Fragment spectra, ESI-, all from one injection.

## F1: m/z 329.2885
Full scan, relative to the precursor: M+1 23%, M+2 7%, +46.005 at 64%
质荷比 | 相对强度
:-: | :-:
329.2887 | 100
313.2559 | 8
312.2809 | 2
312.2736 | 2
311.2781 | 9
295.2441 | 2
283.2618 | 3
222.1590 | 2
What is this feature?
Ion formula probably C19H38NO3-. The selected precursor is its M+1 isotope peak. Eluted at 633 s.

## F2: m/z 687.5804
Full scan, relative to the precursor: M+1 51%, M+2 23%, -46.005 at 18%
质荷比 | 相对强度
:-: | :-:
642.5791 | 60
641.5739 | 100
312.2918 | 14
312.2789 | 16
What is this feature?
Reads as inorganic or metal-containing ion. Eluted at 634 s.

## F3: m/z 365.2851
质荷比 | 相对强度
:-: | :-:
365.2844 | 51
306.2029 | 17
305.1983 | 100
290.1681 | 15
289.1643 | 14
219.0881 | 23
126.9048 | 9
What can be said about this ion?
Ion formula probably C26H37O-. Another ion of the same compound would help confirm this. Much of the strong signal is not assigned to this ion. The spectrum may be mixed. Eluted at 635 s.

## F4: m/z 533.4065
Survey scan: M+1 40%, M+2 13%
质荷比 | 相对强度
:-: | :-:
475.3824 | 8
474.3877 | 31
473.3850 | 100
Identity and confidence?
Ion formula probably C29H57O8-. Another ion of the same compound would help confirm this. Eluted at 635 s.
Annotated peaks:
473.3850: C27H53O6-

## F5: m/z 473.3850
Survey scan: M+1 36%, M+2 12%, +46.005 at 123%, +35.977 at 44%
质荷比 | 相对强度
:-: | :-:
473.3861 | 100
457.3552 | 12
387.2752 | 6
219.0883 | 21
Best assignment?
Ion formula probably C27H53O6-. A better scan would help confirm this. Eluted at 635 s.
Annotated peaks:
473.3861: precursor
457.3552: C26H49O6-
387.2752: C21H39O6-
219.0883: C9H15O6-

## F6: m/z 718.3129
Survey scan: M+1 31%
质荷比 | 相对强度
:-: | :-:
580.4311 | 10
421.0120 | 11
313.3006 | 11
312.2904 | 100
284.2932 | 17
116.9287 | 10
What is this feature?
Formula candidates: C29H52NO19- (49% of fragment height). Eluted at 636 s.

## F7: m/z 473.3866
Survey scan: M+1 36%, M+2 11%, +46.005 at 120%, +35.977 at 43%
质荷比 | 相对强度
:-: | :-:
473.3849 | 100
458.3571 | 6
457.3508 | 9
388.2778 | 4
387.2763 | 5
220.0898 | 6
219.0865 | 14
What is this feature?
The ion is C27H53O6-. A better scan would help confirm this. Eluted at 637 s.

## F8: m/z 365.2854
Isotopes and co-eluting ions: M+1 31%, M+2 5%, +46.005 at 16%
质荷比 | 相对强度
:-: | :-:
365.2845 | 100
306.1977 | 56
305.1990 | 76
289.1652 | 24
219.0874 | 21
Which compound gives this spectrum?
Ion formula probably C26H37O-. Another ion of the same compound would help confirm this. Eluted at 637 s.

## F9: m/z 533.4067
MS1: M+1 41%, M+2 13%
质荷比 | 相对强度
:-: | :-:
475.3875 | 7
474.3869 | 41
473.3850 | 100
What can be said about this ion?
Ion formula probably C29H57O8-. Another ion of the same compound would help confirm this. Eluted at 639 s.
Annotated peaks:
473.3850: C27H53O6-

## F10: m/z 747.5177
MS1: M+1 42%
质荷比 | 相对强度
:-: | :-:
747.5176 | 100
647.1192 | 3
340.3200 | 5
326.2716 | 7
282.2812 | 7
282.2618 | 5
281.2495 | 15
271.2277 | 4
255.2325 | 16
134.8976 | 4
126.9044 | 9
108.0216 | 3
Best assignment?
The ion is C40H76O10P-. A better scan would help confirm this. Eluted at 644 s.

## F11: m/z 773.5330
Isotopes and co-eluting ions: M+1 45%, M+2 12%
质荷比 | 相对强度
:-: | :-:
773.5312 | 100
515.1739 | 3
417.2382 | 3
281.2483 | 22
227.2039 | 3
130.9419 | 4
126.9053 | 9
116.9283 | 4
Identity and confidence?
Ion formula probably C42H78O10P-. Eluted at 646 s.

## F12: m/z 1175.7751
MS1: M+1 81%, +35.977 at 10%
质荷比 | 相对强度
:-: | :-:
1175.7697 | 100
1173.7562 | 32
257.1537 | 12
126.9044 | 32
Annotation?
Ion formula probably C66H112O15P-. Eluted at 646 s.

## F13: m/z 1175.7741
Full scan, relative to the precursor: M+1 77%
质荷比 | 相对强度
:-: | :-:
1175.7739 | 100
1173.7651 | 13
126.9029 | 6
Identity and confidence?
Ion formula probably C66H112O15P-. A better scan would help confirm this. Eluted at 648 s.

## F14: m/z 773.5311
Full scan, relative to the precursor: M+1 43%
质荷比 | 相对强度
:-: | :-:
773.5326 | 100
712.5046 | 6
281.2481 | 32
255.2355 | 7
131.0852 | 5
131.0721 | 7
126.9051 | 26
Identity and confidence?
Likely formula C42H79O10P ([M-H]-, ion C42H78O10P-). Class: Glycerophospholipids. A better scan would help confirm this. Eluted at 648 s.
Annotated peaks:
773.5326: precursor
712.5046: C40H73O8P-•
281.2481: C18H33O2-
131.0721: C6H11O3-

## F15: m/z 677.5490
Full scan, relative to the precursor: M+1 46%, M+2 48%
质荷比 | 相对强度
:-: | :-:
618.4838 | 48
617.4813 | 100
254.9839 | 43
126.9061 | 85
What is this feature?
Reads as inorganic or metal-containing ion. A better scan would help confirm this. Eluted at 648 s.

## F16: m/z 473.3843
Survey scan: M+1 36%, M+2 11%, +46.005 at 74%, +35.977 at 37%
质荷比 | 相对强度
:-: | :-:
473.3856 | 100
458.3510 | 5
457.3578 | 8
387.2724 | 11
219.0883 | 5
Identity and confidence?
Ion formula probably C27H53O6-. Another ion of the same compound would help confirm this. Eluted at 651 s.

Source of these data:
Species: Asparagopsis taxiformis
Instrument: Bruker timsTOF
Run details: material: gametophyte thalli; fractiontype: no; sample source: sample; month: no
Data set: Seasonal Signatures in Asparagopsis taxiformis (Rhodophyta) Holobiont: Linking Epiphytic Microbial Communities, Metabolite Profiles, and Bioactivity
